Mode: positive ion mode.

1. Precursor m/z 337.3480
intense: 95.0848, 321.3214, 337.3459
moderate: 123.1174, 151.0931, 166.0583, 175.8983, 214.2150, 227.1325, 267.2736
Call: Tentative composition C23H45O+. A better scan would help confirm this. RT 520 s.

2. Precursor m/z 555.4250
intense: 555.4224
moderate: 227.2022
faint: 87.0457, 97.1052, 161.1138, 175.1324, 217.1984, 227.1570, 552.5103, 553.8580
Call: The ion is C30H60NaO7+. A better scan would help confirm this. RT 521 s.

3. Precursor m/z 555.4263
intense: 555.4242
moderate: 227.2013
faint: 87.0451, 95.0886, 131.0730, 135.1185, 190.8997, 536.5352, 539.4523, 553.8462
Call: Tentative composition C30H60NaO7+. A better scan would help confirm this. RT 522 s.

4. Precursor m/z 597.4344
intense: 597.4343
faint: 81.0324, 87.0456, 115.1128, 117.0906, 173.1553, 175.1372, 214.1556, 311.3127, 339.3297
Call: Tentative composition C32H62NaO8+. Another ion of the same compound would help confirm this. RT 523 s.

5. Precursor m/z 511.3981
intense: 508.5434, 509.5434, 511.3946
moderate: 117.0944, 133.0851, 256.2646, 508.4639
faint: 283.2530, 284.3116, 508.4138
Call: Tentative composition C28H56NaO6+. A better scan would help confirm this. Some main peaks are unassigned, so the spectrum may be mixed. RT 523 s.

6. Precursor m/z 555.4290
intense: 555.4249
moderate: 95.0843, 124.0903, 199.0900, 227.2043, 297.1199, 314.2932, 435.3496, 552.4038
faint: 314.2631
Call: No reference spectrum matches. No formula scored well. RT 523 s.

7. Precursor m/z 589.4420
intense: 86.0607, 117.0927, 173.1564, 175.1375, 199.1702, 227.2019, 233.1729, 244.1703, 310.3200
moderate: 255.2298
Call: Tentative composition C36H61O6+. A better scan would help confirm this. Some main peaks are unassigned, so the spectrum may be mixed. RT 524 s.

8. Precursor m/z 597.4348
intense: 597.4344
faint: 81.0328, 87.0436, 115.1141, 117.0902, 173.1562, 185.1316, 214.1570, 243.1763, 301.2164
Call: Tentative composition C32H62NaO8+. Another ion of the same compound would help confirm this. RT 525 s.

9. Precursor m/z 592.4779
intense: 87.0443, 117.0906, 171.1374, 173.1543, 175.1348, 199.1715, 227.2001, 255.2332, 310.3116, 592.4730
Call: Tentative composition C32H66NO8+. A better scan would help confirm this. (p = 0.78). RT 525 s.
Annotated peaks: m/z 592.4730 C32H66NO8+ precursor; m/z 310.3116 C20H40NO+; m/z 227.2001 C14H27O2+; m/z 175.1348 C12H17N+•; m/z 173.1543 C10H21O2+; m/z 171.1374 C10H19O2+; m/z 117.0906 C6H13O2+; m/z 87.0443 C4H7O2+

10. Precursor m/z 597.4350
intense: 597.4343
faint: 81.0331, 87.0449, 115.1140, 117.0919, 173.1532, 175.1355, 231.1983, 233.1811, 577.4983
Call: Tentative composition C32H62NaO8+. Another ion of the same compound would help confirm this. RT 526 s.

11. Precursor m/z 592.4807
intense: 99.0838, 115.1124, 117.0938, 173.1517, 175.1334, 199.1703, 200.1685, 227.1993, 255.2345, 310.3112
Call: Tentative composition C32H66NO8+. A better scan would help confirm this. RT 526 s.

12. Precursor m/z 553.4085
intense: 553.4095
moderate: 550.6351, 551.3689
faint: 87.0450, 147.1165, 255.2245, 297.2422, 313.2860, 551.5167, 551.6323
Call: The ion is C30H58NaO7+. Another ion of the same compound would help confirm this. RT 529 s.

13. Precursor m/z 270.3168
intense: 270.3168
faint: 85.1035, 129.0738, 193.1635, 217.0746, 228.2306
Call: Tentative composition C18H40N+. RT 530 s.

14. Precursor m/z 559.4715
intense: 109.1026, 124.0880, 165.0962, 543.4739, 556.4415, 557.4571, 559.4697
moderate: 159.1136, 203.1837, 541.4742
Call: Tentative composition C36H63O4+. A better scan would help confirm this. RT 531 s.

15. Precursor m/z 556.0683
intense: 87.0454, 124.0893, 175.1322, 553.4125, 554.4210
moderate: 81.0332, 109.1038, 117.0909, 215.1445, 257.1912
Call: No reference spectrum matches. No formula scored well. RT 532 s.

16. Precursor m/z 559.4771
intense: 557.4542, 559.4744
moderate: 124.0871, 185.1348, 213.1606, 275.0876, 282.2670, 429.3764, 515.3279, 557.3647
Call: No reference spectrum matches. No formula scored well. RT 533 s.

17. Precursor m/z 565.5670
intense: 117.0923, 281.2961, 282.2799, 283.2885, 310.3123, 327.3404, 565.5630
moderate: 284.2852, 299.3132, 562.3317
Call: Tentative composition C36H73N2O2+. A better scan would help confirm this. RT 533 s.

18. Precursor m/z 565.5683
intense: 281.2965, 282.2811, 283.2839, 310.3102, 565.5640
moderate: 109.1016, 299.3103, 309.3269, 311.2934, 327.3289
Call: The ion is C36H73N2O2+. A better scan would help confirm this. RT 534 s.

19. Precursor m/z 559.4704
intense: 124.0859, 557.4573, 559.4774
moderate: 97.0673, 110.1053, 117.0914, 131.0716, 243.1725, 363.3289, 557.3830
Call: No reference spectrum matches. No formula scored well. Small ions: 124.0859 C6H10N3+, 117.0914 C6H13O2+. RT 534 s.

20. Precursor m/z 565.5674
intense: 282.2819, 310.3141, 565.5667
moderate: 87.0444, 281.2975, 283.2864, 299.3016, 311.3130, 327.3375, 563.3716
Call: The ion is C36H73N2O2+. A better scan would help confirm this. RT 535 s.

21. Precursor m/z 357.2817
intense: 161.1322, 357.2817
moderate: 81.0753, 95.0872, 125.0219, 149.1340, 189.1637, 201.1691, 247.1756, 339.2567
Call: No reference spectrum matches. No formula scored well. RT 535 s.

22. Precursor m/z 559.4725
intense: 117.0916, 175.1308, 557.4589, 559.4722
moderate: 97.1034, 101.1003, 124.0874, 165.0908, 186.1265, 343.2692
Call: Tentative composition C36H63O4+. A better scan would help confirm this. RT 535 s.

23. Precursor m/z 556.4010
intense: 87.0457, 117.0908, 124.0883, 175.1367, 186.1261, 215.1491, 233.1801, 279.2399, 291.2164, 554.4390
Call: Tentative composition C34H54NO5+. A better scan would help confirm this. RT 535 s.

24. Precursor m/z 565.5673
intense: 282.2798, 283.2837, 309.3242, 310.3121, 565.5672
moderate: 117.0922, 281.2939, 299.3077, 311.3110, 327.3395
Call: Tentative composition C36H73N2O2+. A better scan would help confirm this. RT 536 s.

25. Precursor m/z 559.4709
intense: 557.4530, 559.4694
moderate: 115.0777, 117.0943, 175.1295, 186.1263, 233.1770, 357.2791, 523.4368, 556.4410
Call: Tentative composition C36H63O4+. A better scan would help confirm this. RT 536 s.

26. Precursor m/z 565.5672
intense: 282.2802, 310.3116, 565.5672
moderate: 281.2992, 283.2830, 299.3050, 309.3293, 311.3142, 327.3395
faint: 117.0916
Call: [M+H]+ of C36H72N2O2; probably N-[2-(hexadecanoylamino)ethyl]octadecanamide, CCCCCCCCCCCCCCCCCC(=O)NCCNC(=O)CCCCCCCCCCCCCCC or a near isomer. (p = 0.72). RT 537 s.
Annotated peaks: m/z 565.5672 C36H73N2O2+ precursor; m/z 310.3116 C20H40NO+; m/z 299.3050 C18H39N2O+; m/z 282.2802 C18H36NO+; m/z 117.0916 C6H13O2+
Candidates for C36H72N2O2 [M+H]+, with the chance of each: N-[2-(hexadecanoylamino)ethyl]octadecanamide, CCCCCCCCCCCCCCCCCC(=O)NCCNC(=O)CCCCCCCCCCCCCCC (0.72); something else (0.28)

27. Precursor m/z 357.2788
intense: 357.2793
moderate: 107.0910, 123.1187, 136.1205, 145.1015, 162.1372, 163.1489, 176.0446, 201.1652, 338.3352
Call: Tentative composition C24H37O2+. RT 537 s.

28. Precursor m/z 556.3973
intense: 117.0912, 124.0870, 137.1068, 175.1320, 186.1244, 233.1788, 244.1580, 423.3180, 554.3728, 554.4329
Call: Tentative composition C34H54NO5+. A better scan would help confirm this. RT 537 s.

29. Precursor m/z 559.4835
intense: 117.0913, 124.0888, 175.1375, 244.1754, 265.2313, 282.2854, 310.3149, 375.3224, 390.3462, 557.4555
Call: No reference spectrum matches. No formula scored well. Small ions: 117.0913 C6H13O2+. RT 540 s.

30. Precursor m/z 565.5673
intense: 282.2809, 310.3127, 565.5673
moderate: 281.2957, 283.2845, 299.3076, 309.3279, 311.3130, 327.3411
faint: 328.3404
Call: The ion is C36H73N2O2+. A better scan would help confirm this. RT 540 s.

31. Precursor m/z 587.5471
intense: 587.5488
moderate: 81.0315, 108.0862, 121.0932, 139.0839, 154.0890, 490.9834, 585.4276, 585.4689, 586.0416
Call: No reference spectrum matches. No formula scored well. RT 540 s.

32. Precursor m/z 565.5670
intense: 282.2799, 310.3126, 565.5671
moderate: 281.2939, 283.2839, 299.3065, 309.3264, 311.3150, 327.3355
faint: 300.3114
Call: The ion is C36H73N2O2+. Likely class: Fatty Acyls. (p = 1.00). RT 541 s.
Annotated peaks: m/z 565.5671 C36H73N2O2+ precursor; m/z 327.3355 C20H43N2O+; m/z 309.3264 C20H41N2+; m/z 299.3065 C18H39N2O+; m/z 282.2799 C18H36NO+; m/z 281.2939 C18H37N2+

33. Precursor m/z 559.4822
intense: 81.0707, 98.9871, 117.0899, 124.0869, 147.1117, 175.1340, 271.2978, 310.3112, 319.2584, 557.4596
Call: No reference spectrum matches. No formula scored well. Small ions: 147.1117 C6H15N2O2+, 81.0707 C6H9+. RT 541 s.

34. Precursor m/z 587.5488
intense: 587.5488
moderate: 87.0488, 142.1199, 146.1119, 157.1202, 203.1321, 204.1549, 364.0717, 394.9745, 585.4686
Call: Tentative composition C36H72N2NaO2+. Another ion of the same compound would help confirm this. RT 541 s.

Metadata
Organism: Homo sapiens
Instrument: maXis
Study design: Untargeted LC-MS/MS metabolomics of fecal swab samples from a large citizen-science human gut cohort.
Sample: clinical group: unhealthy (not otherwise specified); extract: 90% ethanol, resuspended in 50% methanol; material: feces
Study: AmericanGut3K dataset
Keywords: Fecal
